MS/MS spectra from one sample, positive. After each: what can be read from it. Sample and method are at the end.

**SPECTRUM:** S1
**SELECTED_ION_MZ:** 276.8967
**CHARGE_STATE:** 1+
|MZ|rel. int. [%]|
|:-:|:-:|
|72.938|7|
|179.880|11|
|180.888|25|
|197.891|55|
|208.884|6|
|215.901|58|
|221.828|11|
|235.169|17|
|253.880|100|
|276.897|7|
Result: Likely inorganic or metal-containing ion. (p = 0.80). Eluted at 46 s.

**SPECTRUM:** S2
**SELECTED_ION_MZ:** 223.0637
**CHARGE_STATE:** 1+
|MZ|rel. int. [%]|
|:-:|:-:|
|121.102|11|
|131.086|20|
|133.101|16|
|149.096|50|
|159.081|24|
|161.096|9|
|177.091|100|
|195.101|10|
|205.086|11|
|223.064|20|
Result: Unassigned. Eluted at 46 s.

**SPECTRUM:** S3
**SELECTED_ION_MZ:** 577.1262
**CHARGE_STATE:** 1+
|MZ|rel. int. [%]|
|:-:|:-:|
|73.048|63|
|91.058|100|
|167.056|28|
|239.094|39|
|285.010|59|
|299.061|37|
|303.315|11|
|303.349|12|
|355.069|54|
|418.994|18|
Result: Likely siloxane background ion. (p = 0.95). Eluted at 47 s.

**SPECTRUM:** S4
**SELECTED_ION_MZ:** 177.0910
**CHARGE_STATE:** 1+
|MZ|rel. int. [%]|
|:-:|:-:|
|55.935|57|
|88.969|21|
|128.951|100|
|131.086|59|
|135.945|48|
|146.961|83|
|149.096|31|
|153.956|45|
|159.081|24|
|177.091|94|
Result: Ion formula probably C11H13O2+. Much of the strong signal is not assigned to this ion. Eluted at 48 s.

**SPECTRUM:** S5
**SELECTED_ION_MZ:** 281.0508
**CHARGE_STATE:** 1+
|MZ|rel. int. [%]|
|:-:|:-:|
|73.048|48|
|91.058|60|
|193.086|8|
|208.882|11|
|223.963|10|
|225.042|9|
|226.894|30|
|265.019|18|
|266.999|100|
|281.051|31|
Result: Likely siloxane background ion. (p = 0.95). Eluted at 48 s.

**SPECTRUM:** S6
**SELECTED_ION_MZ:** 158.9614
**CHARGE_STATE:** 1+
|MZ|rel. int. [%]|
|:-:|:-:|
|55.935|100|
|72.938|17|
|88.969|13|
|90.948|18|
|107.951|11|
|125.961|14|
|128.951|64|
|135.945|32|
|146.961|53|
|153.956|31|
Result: Likely inorganic or metal-containing ion. (p = 0.80). Eluted at 49 s.

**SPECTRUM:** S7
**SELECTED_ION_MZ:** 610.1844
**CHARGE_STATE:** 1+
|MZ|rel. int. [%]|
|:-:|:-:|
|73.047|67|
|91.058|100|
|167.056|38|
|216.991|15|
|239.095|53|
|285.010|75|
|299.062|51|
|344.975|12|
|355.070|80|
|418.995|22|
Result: Likely siloxane background ion. (p = 0.95). Eluted at 49 s.

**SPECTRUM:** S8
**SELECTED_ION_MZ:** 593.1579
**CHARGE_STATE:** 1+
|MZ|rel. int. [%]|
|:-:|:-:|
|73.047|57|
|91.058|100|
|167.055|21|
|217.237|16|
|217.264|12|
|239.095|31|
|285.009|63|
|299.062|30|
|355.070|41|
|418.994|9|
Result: Likely siloxane background ion. (p = 0.95). Eluted at 49 s.

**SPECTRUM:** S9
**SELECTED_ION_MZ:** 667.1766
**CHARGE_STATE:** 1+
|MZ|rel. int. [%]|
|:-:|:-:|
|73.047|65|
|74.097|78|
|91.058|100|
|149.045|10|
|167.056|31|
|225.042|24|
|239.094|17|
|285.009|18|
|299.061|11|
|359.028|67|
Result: Likely siloxane background ion. (p = 0.95). Eluted at 49 s.

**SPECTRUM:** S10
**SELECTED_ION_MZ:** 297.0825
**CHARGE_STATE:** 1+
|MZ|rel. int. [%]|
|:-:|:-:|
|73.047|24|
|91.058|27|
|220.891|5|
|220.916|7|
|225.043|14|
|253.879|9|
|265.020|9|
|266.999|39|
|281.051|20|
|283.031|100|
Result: Reads as iron adduct ion (FeC10H25O4S+). (p = 0.68). Eluted at 49 s.

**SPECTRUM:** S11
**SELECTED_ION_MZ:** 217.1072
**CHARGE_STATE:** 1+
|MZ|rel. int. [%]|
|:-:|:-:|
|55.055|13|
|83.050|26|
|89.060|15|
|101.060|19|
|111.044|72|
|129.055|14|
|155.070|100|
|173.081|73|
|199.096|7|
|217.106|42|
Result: [M+H]+ of C10H16O5; a weak lead is Lactone G (AA-DEG), O=C1CCCCC(=O)OCCOCCO1 or something close to it. (p = 0.61). Eluted at 50 s.
Candidates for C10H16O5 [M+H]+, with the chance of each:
  Lactone G (AA-DEG), O=C1CCCCC(=O)OCCOCCO1: 31%
  not listed: 69%
Annotated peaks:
  217.106: C10H17O5+ precursor
  173.081: C8H13O4+ (C2H4O lost)
  155.070: C8H11O3+ (C2H6O2 lost)
  129.055: C6H9O3+ (C4H8O2 lost)
  111.044: C6H7O2+
  101.060: C5H9O2+
  89.060: C4H9O2+
  83.050: C5H7O+
  55.055: C4H7+

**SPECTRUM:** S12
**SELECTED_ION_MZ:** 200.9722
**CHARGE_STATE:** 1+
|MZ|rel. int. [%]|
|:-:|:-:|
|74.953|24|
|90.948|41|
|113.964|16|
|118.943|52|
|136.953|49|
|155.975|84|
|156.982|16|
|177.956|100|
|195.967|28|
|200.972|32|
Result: Likely inorganic or metal-containing ion. (p = 0.80). Eluted at 50 s.

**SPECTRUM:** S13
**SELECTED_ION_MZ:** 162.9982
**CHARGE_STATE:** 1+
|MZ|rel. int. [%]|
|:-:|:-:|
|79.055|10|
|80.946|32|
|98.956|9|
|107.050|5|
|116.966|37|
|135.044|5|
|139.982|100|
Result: Likely inorganic or metal-containing ion. (p = 0.80). Eluted at 50 s.

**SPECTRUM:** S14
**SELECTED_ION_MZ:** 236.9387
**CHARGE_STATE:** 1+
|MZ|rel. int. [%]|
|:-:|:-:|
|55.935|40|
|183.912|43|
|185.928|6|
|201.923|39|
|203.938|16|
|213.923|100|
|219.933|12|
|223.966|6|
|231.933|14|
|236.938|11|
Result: Likely inorganic or metal-containing ion. (p = 0.80). Eluted at 51 s.

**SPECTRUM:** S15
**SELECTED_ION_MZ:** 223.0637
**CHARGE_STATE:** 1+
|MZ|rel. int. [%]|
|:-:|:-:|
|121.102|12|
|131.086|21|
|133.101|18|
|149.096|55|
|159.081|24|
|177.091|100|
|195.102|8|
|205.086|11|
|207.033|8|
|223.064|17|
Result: No annotation. Eluted at 52 s.

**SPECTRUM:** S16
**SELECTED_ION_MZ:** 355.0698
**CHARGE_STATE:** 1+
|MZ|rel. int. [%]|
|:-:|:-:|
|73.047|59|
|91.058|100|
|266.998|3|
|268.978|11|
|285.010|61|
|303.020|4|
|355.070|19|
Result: Likely siloxane background ion. (p = 0.95). Eluted at 52 s.

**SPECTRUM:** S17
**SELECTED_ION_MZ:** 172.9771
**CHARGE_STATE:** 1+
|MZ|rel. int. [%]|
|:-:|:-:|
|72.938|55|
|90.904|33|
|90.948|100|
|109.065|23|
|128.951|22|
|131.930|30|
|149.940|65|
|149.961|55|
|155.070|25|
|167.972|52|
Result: Likely inorganic or metal-containing ion. (p = 0.80). Eluted at 52 s.

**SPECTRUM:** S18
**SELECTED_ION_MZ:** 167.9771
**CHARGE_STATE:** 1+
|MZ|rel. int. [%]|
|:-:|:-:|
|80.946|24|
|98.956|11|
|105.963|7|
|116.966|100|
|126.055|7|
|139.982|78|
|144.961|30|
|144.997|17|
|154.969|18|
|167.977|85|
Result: Likely inorganic or metal-containing ion. (p = 0.80). Eluted at 52 s.

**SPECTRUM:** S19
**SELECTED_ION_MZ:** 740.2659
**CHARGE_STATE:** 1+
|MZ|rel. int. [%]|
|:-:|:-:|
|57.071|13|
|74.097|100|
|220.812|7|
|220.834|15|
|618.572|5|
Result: No confident match or formula. Eluted at 53 s.

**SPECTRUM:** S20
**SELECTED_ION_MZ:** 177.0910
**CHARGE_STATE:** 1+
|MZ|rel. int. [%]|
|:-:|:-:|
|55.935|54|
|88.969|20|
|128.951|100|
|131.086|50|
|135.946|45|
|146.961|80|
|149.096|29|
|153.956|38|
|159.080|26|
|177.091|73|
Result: Ion formula probably C11H13O2+. Much of the strong signal is not assigned to this ion. Eluted at 54 s.

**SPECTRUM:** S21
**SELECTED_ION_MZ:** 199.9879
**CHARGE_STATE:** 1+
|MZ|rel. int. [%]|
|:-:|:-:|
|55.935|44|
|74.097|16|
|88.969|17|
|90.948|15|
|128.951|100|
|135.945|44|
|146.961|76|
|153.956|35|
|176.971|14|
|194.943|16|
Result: Likely inorganic or metal-containing ion. (p = 0.80). Eluted at 54 s.

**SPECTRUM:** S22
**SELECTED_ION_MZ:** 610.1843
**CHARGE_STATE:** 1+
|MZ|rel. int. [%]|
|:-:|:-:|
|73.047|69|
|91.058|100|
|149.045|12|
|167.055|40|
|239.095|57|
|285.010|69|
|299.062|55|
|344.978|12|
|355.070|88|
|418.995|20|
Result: Likely siloxane background ion. (p = 0.95). Eluted at 55 s.

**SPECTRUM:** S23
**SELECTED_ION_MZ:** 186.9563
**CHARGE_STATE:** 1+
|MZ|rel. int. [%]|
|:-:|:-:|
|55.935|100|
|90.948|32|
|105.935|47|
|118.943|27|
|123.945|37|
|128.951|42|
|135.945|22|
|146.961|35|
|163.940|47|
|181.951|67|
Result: Likely inorganic or metal-containing ion. (p = 0.80). Eluted at 56 s.

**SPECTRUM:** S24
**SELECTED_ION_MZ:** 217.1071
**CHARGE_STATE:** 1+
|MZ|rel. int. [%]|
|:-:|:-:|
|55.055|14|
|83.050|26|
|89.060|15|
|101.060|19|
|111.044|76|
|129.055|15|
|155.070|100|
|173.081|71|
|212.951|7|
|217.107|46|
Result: [M+H]+ of C10H16O5; a weak lead is Lactone G (AA-DEG), O=C1CCCCC(=O)OCCOCCO1 or something close to it. (p = 0.61). Eluted at 56 s.
Candidates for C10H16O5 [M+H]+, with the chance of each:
  Lactone G (AA-DEG), O=C1CCCCC(=O)OCCOCCO1: 31%
  not listed: 69%
Annotated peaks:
  217.107: C10H17O5+ precursor
  173.081: C8H13O4+ (C2H4O lost)
  155.070: C8H11O3+ (C2H6O2 lost)
  129.055: C6H9O3+ (C4H8O2 lost)
  111.044: C6H7O2+
  101.060: C5H9O2+
  89.060: C4H9O2+
  83.050: C5H7O+
  55.055: C4H7+

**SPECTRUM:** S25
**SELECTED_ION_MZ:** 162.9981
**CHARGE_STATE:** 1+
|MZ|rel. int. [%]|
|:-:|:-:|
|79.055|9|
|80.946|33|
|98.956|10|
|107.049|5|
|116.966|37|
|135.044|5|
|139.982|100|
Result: Likely inorganic or metal-containing ion. This scan alone may not settle the call. (p = 0.78). Eluted at 56 s.

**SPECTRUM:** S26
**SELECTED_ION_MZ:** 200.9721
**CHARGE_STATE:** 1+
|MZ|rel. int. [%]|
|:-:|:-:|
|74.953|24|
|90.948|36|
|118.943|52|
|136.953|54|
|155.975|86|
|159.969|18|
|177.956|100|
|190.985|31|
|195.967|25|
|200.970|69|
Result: Likely inorganic or metal-containing ion. (p = 0.80). Eluted at 57 s.

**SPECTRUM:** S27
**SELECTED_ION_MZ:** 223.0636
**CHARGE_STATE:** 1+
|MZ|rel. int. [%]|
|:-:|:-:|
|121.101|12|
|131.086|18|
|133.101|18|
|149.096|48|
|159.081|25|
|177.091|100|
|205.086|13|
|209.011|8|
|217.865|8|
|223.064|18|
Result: No confident match or formula. Eluted at 57 s.

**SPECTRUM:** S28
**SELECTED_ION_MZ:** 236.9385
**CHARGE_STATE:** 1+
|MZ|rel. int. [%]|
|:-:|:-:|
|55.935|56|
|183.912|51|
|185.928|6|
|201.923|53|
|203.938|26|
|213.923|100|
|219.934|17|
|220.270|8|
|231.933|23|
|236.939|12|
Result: Likely inorganic or metal-containing ion. (p = 0.80). Eluted at 57 s.

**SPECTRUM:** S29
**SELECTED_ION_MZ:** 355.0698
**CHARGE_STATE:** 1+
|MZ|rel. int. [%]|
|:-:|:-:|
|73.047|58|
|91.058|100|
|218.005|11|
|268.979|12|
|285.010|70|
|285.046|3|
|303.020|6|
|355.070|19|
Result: Likely siloxane background ion. (p = 0.95). Eluted at 58 s.

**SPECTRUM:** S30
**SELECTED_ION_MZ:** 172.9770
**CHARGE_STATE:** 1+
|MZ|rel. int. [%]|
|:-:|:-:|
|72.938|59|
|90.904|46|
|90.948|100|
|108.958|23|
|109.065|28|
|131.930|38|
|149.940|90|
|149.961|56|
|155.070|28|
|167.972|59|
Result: Likely inorganic or metal-containing ion. (p = 0.80). Eluted at 58 s.

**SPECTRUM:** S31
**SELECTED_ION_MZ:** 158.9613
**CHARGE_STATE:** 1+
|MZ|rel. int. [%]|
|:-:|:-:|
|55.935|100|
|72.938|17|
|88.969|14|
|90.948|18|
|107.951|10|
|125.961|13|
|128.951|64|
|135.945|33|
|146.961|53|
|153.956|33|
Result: Likely inorganic or metal-containing ion. (p = 0.80). Eluted at 59 s.

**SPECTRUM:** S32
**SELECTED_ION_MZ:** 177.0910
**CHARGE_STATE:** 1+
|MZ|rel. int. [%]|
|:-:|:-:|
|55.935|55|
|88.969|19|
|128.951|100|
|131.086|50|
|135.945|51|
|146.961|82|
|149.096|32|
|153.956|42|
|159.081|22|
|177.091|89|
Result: Ion formula probably C11H13O2+. Much of the strong signal is not assigned to this ion. Eluted at 59 s.

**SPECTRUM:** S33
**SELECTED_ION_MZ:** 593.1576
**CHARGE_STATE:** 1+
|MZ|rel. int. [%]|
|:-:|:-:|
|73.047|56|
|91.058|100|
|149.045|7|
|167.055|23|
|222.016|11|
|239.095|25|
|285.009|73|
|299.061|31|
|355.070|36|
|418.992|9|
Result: Likely siloxane background ion. (p = 0.95). Eluted at 60 s.

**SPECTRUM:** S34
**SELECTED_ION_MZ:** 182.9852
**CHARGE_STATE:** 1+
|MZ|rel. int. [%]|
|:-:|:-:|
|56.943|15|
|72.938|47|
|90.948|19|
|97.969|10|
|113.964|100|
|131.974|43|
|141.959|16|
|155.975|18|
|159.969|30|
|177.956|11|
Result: Likely inorganic or metal-containing ion. (p = 0.80). Eluted at 60 s.

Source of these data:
Instrument: Q Exactive
Run type: pooled QC
Method: LC-MS/MS positive mode, Q Exactive
Study: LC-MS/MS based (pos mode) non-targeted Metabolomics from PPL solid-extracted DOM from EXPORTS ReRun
